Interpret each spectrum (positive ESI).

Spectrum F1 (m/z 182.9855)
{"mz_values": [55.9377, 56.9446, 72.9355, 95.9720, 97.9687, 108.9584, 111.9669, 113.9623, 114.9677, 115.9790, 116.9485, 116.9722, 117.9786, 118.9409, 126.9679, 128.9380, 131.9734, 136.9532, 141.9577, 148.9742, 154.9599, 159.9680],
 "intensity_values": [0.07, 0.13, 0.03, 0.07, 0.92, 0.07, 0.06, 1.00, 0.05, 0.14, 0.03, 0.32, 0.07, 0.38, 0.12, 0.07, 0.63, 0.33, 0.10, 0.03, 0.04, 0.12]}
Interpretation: Reads as inorganic or metal-containing ion. Retention 13.4 min.

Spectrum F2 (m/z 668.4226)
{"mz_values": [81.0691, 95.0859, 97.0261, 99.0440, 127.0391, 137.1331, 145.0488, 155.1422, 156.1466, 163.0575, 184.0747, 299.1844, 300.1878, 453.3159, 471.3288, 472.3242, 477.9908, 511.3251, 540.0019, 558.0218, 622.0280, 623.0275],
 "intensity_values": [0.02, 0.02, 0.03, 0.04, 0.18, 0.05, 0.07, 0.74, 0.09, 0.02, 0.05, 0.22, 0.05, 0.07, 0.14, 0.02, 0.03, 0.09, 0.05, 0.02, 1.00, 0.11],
 "ion": ["", "", "", "", "C6H7O3+", "", "C6H9O4+", "C10H19O+", "", "", "C12H10NO+", "C16H27O5+", "", "", "C26H47O7+", "", "", "", "", "", "", ""]}
Interpretation: Ion C32H62NO13+, likely [M+NH4]+ of C32H58O13; structure open. Likely class: Saccharolipids. Retention 7.7 min.
Structure candidates for C32H58O13 [M+NH4]+, most likely first: 0.08 CCCCCCCCCC(=O)OC1C(OC2(CO)OC(CO)C(O)C2O)OC(CO)C(O)C1OC(=O)CCCCCCCCC (in silico); 0.04 CCCCCCCCCC(=O)OCC1(OC2OC(CO)C(O)C(O)C2O)OC(CO)C(O)C1OC(=O)CCCCCCCCC; 0.88 other

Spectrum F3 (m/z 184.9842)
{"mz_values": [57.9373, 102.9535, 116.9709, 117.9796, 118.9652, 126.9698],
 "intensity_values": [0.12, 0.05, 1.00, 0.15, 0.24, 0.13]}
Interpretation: Reads as inorganic or metal-containing ion. Retention 11.8 min.

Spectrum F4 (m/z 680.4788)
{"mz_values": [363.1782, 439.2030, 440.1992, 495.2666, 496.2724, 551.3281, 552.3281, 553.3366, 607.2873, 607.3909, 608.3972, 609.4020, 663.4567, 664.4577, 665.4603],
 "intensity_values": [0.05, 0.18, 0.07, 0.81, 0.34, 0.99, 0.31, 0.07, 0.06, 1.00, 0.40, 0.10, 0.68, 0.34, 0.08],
 "ion": ["", "C26H32O4P+", "C25H31NO4P+", "C30H40O4P+", "", "C34H48O4P+", "", "", "", "C38H56O4P+", "", "", "", "C42H65O4P+•", ""]}
Interpretation: [M+NH4]+ of C42H63O4P, probably Tris(2,4-di-tert-butylphenyl)phosphate, CC(C)(C)c1ccc(OP(=O)(Oc2ccc(C(C)(C)C)cc2C(C)(C)C)Oc2ccc(C(C)(C)C)cc2C(C)(C)C)c(C(C)(C)C)c1. Likely class: Organic phosphoric acids and derivatives. Retention 11.8 min.
Structure candidates for C42H63O4P [M+NH4]+, most likely first: 0.80 Tris(2,4-di-tert-butylphenyl)phosphate, CC(C)(C)c1ccc(OP(=O)(Oc2ccc(C(C)(C)C)cc2C(C)(C)C)Oc2ccc(C(C)(C)C)cc2C(C)(C)C)c(C(C)(C)C)c1; 0.20 other

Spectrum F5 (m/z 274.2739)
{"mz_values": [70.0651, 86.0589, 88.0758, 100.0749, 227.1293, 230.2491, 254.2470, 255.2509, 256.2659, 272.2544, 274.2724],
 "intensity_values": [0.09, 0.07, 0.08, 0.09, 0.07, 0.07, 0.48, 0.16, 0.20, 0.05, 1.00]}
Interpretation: Ion formula C16H36NO2+; adduct and structure open. Retention 5.9 min.

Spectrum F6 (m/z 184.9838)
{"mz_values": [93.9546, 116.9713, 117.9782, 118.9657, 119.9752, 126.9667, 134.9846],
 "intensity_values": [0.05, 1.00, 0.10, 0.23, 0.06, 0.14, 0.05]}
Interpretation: Reads as inorganic or metal-containing ion. Retention 12.3 min.

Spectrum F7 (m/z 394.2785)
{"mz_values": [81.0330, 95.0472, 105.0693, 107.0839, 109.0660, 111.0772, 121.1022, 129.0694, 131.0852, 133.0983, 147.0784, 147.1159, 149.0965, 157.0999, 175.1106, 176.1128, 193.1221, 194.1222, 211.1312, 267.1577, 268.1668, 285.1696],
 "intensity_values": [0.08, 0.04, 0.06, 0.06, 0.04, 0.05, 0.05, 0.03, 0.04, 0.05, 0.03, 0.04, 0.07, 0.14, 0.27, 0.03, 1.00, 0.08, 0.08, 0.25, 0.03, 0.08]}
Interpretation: Small ions: 157.0999 C12H13+, 105.0693 C8H9+. Formula candidates: C19H40NO7+ (55% of fragment height). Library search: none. Retention 5.5 min.

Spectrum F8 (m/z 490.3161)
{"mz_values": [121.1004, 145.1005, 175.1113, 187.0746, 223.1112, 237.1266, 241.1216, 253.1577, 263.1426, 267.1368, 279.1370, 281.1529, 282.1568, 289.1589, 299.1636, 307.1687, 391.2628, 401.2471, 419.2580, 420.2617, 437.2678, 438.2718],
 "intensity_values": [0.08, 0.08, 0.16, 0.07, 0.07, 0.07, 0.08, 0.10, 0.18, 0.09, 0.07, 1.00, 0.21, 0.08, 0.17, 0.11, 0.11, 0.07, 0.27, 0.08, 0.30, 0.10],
 "ion": ["C9H13+", "C11H13+", "C12H15O+", "C12H11O2+", "C16H15O+", "C17H17O+", "C16H17O2+", "C18H21O+", "C19H19O+", "C18H19O2+", "", "", "", "", "C19H23O3+", "", "C27H35O2+", "C28H33O2+", "C28H35O3+", "", "C28H37O4+", ""]}
Interpretation: Ion C28H44NO6+, likely [M+NH4]+ of C28H40O6; structure open. Likely class: Steroids and steroid derivatives. Retention 5.7 min.

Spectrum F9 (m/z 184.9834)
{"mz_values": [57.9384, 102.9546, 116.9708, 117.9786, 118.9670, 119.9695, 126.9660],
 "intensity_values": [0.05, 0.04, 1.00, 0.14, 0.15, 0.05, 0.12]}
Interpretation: Reads as inorganic or metal-containing ion. Retention 12.6 min.

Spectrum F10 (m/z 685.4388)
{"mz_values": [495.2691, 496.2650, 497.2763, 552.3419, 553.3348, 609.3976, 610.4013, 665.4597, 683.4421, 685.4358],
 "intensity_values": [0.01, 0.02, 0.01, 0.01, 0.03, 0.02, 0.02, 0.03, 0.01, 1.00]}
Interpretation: Ion formula probably C42H63NaO4P+. This ion alone may not settle the call. Retention 11.8 min.

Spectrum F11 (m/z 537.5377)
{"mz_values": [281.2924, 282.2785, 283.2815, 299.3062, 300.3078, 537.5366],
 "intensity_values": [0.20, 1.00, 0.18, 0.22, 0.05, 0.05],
 "ion": ["C18H37N2+", "C18H36NO+", "", "", "", "C34H69N2O2+ precursor"]}
Interpretation: [M+H]+ of C34H68N2O2; a weak lead is N-[2-(hexadecanoylamino)ethyl]hexadecanamide, CCCCCCCCCCCCCCCC(=O)NCCNC(=O)CCCCCCCCCCCCCCC or something close to it. Likely class: Fatty Acyls. Retention 11.9 min.
Structure candidates for C34H68N2O2 [M+H]+, most likely first: 0.68 N-[2-(hexadecanoylamino)ethyl]hexadecanamide, CCCCCCCCCCCCCCCC(=O)NCCNC(=O)CCCCCCCCCCCCCCC; 0.32 other

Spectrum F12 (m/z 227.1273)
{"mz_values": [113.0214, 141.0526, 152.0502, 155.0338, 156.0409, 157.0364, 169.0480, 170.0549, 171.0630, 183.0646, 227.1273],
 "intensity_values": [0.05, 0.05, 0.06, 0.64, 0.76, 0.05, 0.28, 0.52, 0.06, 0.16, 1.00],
 "ion": ["", "", "", "C7H7O4+ (piece *c1oc(C)c(OC)c(=O)c1O)", "C7H8O4+•", "", "C8H9O4+ (piece *Cc1oc(C)c(OC)c(=O)c1O)", "", "", "C9H11O4+", "C12H19O4+ precursor"]}
Interpretation: [M+H]+ of C12H18O4, probably Allixin, CCCCCc1oc(C)c(OC)c(=O)c1O. Likely class: Pyrans. Retention 5.8 min.
Structure candidates for C12H18O4 [M+H]+, most likely first: 0.73 Allixin, CCCCCc1oc(C)c(OC)c(=O)c1O; 0.03 3-butyl-4,5-dimethoxybenzene-1,2-diol, CCCCc1c(O)c(O)cc(OC)c1OC; 0.24 other

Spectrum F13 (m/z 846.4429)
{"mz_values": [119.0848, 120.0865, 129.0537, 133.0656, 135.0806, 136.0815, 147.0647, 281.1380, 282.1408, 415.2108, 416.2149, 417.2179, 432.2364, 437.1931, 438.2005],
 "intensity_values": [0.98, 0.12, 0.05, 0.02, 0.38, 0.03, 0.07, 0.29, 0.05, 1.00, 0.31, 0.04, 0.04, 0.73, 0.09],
 "ion": ["C9H11+", "", "C6H9O3+", "", "C9H11O+", "", "C6H11O4+", "C15H21O5+", "", "C24H31O6+", "", "", "C24H34NO6+", "C26H29O6+", ""]}
Interpretation: Ion formula probably C48H64NO12+. This ion alone may not settle the call. Retention 6.3 min.

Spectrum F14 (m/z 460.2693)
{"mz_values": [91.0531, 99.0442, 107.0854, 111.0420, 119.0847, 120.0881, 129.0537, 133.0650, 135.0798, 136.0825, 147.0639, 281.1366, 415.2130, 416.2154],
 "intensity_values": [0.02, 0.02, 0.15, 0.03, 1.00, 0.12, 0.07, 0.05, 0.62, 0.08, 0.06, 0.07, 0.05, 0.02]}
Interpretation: Small ions: 119.0847 C9H11+, 107.0854 C8H11+. No formula scored well. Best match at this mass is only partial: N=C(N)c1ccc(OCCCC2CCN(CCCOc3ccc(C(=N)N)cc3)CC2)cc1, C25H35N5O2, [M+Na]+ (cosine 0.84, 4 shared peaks). Retention 6.3 min.

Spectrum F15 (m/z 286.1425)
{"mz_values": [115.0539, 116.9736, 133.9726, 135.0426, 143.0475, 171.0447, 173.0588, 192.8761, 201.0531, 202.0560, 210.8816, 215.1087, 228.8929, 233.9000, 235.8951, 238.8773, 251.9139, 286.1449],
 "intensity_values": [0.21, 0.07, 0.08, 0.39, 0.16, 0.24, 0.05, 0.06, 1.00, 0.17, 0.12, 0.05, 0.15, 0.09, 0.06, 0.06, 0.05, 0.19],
 "ion": ["C9H7+", "", "", "C8H7O2+", "C10H7O+", "", "C11H9O2+", "", "C12H9O3+", "", "", "", "", "", "", "", "", "C17H20NO3+ precursor"]}
Interpretation: Ion formula C17H20NO3+; adduct and structure open. Likely class: Benzodioxoles. This scan alone may not settle the call. Retention 11.7 min.

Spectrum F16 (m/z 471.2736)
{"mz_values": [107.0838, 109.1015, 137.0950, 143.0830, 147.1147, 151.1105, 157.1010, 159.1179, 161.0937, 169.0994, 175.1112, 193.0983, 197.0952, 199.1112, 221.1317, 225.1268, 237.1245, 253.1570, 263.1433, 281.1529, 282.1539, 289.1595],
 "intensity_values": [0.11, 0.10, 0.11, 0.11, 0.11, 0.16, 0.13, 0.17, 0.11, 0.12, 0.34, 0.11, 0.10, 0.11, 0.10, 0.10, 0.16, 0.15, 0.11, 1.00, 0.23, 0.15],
 "ion": ["", "C8H13+", "C9H13O+", "", "", "C10H15O+", "C12H13+", "", "", "C13H13+", "C12H15O+", "", "C14H13O+", "C14H15O+", "C17H17+", "C16H17O+", "C17H17O+", "C18H21O+", "C19H19O+", "C19H21O2+", "", ""]}
Interpretation: Ion C28H39O6+, likely [M+H]+ of C28H38O6; structure open. Likely class: Steroids and steroid derivatives. Retention 5.6 min.
Structure candidates for C28H38O6 [M+H]+, most likely first: 0.30 Withanone, CC1=C(C)C(=O)OC(C(C)C2(O)CCC3C4C5OC5C5(O)CC=CC(=O)C5(C)C4CCC32C)C1; 0.07 CC1=C(C)C(=O)OC(C(C)C2(O)CCC3(O)C4CC=C5C(O)C=CC(=O)C5(C)C4CCC23C)C1; 0.06 CC1=C(C)C(=O)OC(C(C)C2CCC3C4C(O)C5OC56C(O)C=CC(=O)C6(C)C4CCC23C)C1; 0.05 CC1=C(C)C(=O)OC(C(C)C2C(O)CC3C4C5OC5C5(O)CC=CC(=O)C5(C)C4CCC32C)C1; 0.52 other

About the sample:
Source given for the study: food metagenome
Acquired on: maXis
Study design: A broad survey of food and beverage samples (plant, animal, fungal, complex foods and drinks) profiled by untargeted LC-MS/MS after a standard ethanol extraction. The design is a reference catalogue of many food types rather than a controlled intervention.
Sample metadata: food category: food_source_plant; extract: ethanol-water (19:1); setting: solid material, frozen; material: Salsa_verde_or_salsa_green; method: C18 reverse phase UHPLC, ESI positive, Bruker maXis impact HD
Project: GFOP - Food - Beverage - Data set 1
